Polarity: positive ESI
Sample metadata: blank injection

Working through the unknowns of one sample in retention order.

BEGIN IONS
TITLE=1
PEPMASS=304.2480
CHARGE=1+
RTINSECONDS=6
111.117 100 C8H15+ loss of C8H19NO4
69.070 35 C5H9+
199.170 15 C12H23O2+ loss of C4H11NO2
112.120 10
90.977 5
END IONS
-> Likely 2,2,4-Trimethyl-1,3-pentadienol diisobutyrate, CC(C)C(=O)OCC(C)(C)C(OC(=O)C(C)C)C(C)C (C16H30O4, [M+NH4]+).
Ranked candidates for C16H30O4 [M+NH4]+: 2,2,4-Trimethyl-1,3-pentadienol diisobutyrate, CC(C)C(=O)OCC(C)(C)C(OC(=O)C(C)C)C(C)C (86%); (3-butanoyloxy-2,2,4-trimethylpentyl) butanoate, CCCC(=O)OCC(C)(C)C(OC(=O)CCC)C(C)C (4%); none of these (10%)

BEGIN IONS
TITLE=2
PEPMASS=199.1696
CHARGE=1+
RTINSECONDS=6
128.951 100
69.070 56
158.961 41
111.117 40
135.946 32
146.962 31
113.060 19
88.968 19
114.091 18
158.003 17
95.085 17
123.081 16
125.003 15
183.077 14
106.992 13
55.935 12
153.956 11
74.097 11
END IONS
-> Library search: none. No formula scored well. Small ions: 113.060 C6H9O2+, 111.117 C8H15+, 95.085 C7H11+, 69.070 C5H9+.

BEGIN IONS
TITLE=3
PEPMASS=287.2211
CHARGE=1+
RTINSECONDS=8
111.117 100 C8H15+ loss of C8H16O4
90.977 81
69.070 62 C5H9+
220.935 27
80.948 11
82.945 10
112.120 7
91.889 7
184.890 7
111.081 7 C7H11O+ loss of C9H20O3
237.909 6
254.086 5
206.824 5
135.117 5 C10H15+ loss of C6H16O4
209.092 5
147.013 5
282.970 4
52.935 4
END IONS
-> Likely 2,2,4-Trimethyl-1,3-pentadienol diisobutyrate, CC(C)C(=O)OCC(C)(C)C(OC(=O)C(C)C)C(C)C (C16H30O4, [M+H]+). Likely class: Carboxylic acids and derivatives.
Ranked candidates for C16H30O4 [M+H]+: 2,2,4-Trimethyl-1,3-pentadienol diisobutyrate, CC(C)C(=O)OCC(C)(C)C(OC(=O)C(C)C)C(C)C (78%); 2,4,4-trimethylpentane-1,3-diyl bis(2-methylpropanoate), CC(C)C(=O)OCC(C)C(OC(=O)C(C)C)C(C)(C)C (5%); none of these (17%)

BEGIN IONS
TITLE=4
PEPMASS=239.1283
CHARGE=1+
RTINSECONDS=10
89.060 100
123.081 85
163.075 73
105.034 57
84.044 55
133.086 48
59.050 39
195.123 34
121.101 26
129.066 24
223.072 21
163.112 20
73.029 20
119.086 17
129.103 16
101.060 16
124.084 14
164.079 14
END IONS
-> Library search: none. No formula scored well. Small ions: 163.112 C11H15O+, 133.086 C6H13O3+, 129.103 C6H13N2O+, 121.101 C9H13+, 119.086 C9H11+, 101.060 C5H9O2+, 89.060 C4H9O2+, 73.029 C3H5O2+, 59.050 C3H7O+. Possible markers: 133.086 (polyethylene glycol unit), 89.060 (polyethylene glycol unit).

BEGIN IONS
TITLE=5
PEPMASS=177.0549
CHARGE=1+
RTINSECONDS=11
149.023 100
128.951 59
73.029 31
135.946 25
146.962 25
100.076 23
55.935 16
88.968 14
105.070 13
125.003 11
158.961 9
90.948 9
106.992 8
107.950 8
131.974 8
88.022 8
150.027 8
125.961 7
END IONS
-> Composition C10H9O3+; not identified further. May be an in-source fragment.

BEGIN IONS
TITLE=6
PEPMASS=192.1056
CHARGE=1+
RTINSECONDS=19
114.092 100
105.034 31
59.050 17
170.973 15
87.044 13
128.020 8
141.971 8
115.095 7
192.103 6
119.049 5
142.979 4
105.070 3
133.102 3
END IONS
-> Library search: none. Ranked ion formulas (unconfirmed): C8H18NO2S+ (score 0.31, explains 53%). Small ions: 114.092 C6H12NO+, 87.044 C4H7O2+, 59.050 C3H7O+.

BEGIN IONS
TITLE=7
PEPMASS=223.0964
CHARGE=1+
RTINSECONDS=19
149.023 100 C8H5O3+ loss of C4H10O
177.055 27 C10H9O3+ loss of C2H6O
84.044 23
200.973 21
155.975 20
73.029 14 C3H5O2+ loss of C9H10O2
123.081 12
177.957 11
150.027 9
113.964 9
156.983 9
137.964 8
141.959 7
197.093 7
93.070 7 C7H9+ loss of C5H6O4
86.060 6
86.097 6
165.091 6 C10H13O2+ loss of C2H2O2
END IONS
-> Tentatively Diethyl phthalate, CCOC(=O)c1ccccc1C(=O)OCC (C12H14O4, [M+H]+).
Ranked candidates for C12H14O4 [M+H]+: Diethyl phthalate, CCOC(=O)c1ccccc1C(=O)OCC (57%); Monobutyl phthalate, CCCCOC(=O)c1ccccc1C(=O)O (7%); none of these (36%)

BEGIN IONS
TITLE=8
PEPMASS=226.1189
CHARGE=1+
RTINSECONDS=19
114.091 100 C6H12NO+ loss of C4H4N2O2
90.977 98
115.087 42 C5H11N2O+ loss of C5H5NO2
209.092 42 C10H13N2O3+ loss of NH3
181.097 27 C9H13N2O2+ loss of CH3NO
123.081 26
121.101 22 C9H13+ loss of CH3N3O3
169.086 19 C9H13O3+ loss of CH3N3
84.044 19 C4H6NO+ loss of C6H10N2O2
109.065 18 C7H9O+ loss of C3H7N3O2
163.940 17
149.060 16 C9H9O2+ loss of CH7N3O
109.101 15 C8H13+ loss of C2H3N3O3
149.096 13
158.964 13
86.096 12 C5H12N+ loss of C5H4N2O3
95.086 12 C7H11+ loss of C3H5N3O3
70.065 10 C4H8N+ loss of C6H8N2O3
END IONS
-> C10H16N3O3+; most likely C10H15N3O3 as [M+H]+. No structure assigned.

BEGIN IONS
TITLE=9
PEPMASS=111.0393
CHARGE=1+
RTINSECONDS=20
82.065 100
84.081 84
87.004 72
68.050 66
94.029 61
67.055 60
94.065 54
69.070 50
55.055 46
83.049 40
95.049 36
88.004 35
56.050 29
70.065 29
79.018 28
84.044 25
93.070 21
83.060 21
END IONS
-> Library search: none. No formula scored well.

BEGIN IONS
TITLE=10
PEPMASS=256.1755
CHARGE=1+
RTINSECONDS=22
89.060 100 C4H9O2+ loss of C6H17NO4
239.149 61 C10H23O6+ loss of NH3
133.086 47 C6H13O3+ loss of C4H13NO3
137.096 24 C9H13O+ loss of CH13NO5
163.075 20
179.107 16
123.081 16
181.086 11
216.951 10
95.086 9 C7H11+ loss of C3H15NO6
109.101 8 C8H13+ loss of C2H13NO6
57.070 8 C4H9+ loss of C6H17NO6
86.060 8
84.045 8
211.108 7
111.044 7 C6H7O2+ loss of C4H19NO4
80.948 7
239.128 7
END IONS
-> Best ion formula, uncertain: C10H26NO6+.
Ranked candidates for C10H22O6 [M+NH4]+: pentaethylene glycol, OCCOCCOCCOCCOCCO (37%); none of these (63%)

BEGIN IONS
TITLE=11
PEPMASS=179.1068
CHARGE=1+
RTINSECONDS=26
73.029 100 C3H5O2+ loss of C8H10
89.060 28
123.081 23
137.096 22 C9H13O+ loss of C2H2O
179.107 21 C11H15O2+ precursor
111.968 19
162.091 14
121.065 14 C8H9O+ loss of C3H6O
121.101 14 C9H13+ loss of C2H2O2
161.096 12 C11H13O+ loss of H2O
59.050 12 C3H7O+ loss of C8H8O
105.034 12 C7H5O+ loss of C4H10O
79.021 11
100.076 11
138.092 11
163.075 11 C10H11O2+ loss of CH4
117.055 10
73.065 10 C4H9O+ loss of C7H6O
END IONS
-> C11H15O2+; most likely C11H14O2 as [M+H]+. No structure assigned.
Ranked candidates for C11H14O2 [M+H]+: 1-phenylethyl propionate, CCC(=O)OC(C)c1ccccc1 (24%); 2-(1-Phenylethyl)-1,3-dioxolane, CC(c1ccccc1)C1OCCO1 (7%); 4,7a-dimethyl-2,3,6,7-tetrahydroindene-1,5-dione, CC1=C2CCC(=O)C2(C)CCC1=O (4%); none of these (65%)

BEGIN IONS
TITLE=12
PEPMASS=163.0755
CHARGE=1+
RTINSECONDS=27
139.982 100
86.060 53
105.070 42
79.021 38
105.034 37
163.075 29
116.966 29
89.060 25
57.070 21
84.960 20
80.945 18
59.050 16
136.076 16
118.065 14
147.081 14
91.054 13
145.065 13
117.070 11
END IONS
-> Best ion formula, uncertain: C10H11O2+.

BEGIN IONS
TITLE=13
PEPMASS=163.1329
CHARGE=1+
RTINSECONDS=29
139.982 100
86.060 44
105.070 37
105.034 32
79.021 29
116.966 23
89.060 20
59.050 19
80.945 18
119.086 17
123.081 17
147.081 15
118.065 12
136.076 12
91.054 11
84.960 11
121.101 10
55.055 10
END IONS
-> C8H19O3+; most likely C8H18O3 as [M+H]+. No structure assigned. Much of the strong signal is not assigned to this ion.

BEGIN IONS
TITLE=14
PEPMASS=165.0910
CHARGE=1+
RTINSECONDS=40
84.960 100
109.065 71 C7H9O+ loss of C3H4O
89.060 23
81.070 21 C6H9+ loss of C4H4O2
123.081 19
102.970 14
151.097 13
111.044 8 C6H7O2+ loss of C4H6
143.997 5
125.986 5
87.044 4 C4H7O2+ loss of C6H6
107.086 4
120.981 3
79.054 3
84.044 3
END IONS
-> Composition C10H13O2+; not identified further.
Ranked candidates for C10H12O2 [M+H]+: Benzyl propionate, CCC(=O)OCc1ccccc1 (4%); 4-(4-Hydroxyphenyl)butan-2-one, CC(=O)CCc1ccc(O)cc1 (3%); 1-phenylethyl acetate, CC(=O)OC(C)c1ccccc1 (3%); none of these (90%)

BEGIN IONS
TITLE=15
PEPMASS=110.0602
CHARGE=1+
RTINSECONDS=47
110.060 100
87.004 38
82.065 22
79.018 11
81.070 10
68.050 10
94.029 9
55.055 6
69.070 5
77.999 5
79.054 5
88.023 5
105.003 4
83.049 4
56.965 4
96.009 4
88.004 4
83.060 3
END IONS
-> C6H8NO+; most likely C6H7NO as [M+H]+. No structure assigned.

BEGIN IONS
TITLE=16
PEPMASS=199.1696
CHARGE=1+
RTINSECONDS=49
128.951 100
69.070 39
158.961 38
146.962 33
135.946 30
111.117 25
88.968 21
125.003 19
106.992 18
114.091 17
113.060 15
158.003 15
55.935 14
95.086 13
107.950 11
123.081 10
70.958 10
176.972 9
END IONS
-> C12H23O2+; most likely C12H22O2 as [M+H]+. No structure assigned. Much of the strong signal is not assigned to this ion.

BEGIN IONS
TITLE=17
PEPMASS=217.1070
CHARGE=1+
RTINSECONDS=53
80.948 100
217.106 48 C10H17O5+ precursor
155.070 43 C8H11O3+ loss of C2H6O2
173.081 37 C8H13O4+ loss of C2H4O
111.044 33 C6H7O2+ loss of C4H10O3
82.945 32
90.977 29
176.972 23
155.107 21 C9H15O2+ loss of CH2O3
95.086 16 C7H11+ loss of C3H6O5
69.070 16 C5H9+ loss of C5H8O5
151.076 13 C9H11O2+ loss of CH6O3
183.102 12
97.065 12 C6H9O+ loss of C4H8O4
141.091 11 C8H13O2+ loss of C2H4O3
199.097 10 C10H15O4+ loss of H2O
113.060 10 C6H9O2+ loss of C4H8O3
128.951 10
END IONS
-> Composition C10H17O5+; not identified further. This ion alone may not settle the call.

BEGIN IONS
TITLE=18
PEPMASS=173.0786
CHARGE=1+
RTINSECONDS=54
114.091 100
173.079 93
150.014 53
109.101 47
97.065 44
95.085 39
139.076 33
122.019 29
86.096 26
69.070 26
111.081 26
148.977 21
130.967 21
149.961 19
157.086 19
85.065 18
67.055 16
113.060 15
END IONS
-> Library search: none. No formula scored well.

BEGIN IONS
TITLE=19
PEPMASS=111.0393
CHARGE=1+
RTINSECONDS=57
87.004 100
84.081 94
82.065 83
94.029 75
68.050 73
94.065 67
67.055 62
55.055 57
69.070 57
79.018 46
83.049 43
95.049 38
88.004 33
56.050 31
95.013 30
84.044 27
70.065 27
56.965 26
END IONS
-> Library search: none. No formula scored well.

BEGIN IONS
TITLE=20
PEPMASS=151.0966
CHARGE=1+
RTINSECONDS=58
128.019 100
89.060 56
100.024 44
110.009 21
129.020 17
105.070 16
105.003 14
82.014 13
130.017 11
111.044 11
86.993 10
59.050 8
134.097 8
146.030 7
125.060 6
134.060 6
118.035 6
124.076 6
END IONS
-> Composition C6H15O4+; not identified further. Much of the strong signal is not assigned to this ion.

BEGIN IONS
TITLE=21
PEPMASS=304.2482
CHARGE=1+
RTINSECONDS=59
111.117 100 C8H15+ loss of C8H19NO4
69.070 40 C5H9+
199.170 18 C12H23O2+ loss of C4H11NO2
90.977 13
112.120 7
END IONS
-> Likely 2,2,4-Trimethyl-1,3-pentadienol diisobutyrate, CC(C)C(=O)OCC(C)(C)C(OC(=O)C(C)C)C(C)C (C16H30O4, [M+NH4]+).
Ranked candidates for C16H30O4 [M+NH4]+: 2,2,4-Trimethyl-1,3-pentadienol diisobutyrate, CC(C)C(=O)OCC(C)(C)C(OC(=O)C(C)C)C(C)C (85%); (3-butanoyloxy-2,2,4-trimethylpentyl) butanoate, CCCC(=O)OCC(C)(C)C(OC(=O)CCC)C(C)C (4%); none of these (11%)

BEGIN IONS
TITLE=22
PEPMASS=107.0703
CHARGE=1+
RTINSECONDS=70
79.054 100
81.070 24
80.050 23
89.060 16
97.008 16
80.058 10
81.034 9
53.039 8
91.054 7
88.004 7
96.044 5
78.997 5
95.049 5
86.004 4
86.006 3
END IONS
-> C4H11O3+; most likely C4H10O3 as [M+H]+. No structure assigned. Much of the strong signal is not assigned to this ion.

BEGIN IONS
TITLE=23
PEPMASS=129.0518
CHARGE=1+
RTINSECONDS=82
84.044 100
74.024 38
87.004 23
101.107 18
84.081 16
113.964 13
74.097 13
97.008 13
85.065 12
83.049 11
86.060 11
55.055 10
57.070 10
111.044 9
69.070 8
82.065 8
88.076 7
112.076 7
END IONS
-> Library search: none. No formula scored well. Neutral losses: C3H6 to 87.004. Small ions: 84.044 C4H6NO+, 74.024 C2H4NO2+, 57.070 C4H9+. Possible markers: 84.044 (glutamate or glutamine fragment).

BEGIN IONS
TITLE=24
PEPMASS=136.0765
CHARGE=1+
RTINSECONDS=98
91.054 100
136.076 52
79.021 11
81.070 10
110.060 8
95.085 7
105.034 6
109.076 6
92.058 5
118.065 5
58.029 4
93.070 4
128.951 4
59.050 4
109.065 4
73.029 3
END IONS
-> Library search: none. No formula scored well. Neutral losses: CH3NO to 91.054. Small ions: 110.060 C6H8NO+, 91.054 C7H7+, 81.070 C6H9+. Possible markers: 91.054 (benzyl or tropylium).

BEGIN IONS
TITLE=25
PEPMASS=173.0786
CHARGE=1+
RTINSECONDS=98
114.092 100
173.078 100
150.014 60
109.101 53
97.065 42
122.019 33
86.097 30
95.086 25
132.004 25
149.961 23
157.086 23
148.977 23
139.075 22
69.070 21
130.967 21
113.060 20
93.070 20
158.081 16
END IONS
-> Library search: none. No formula scored well.
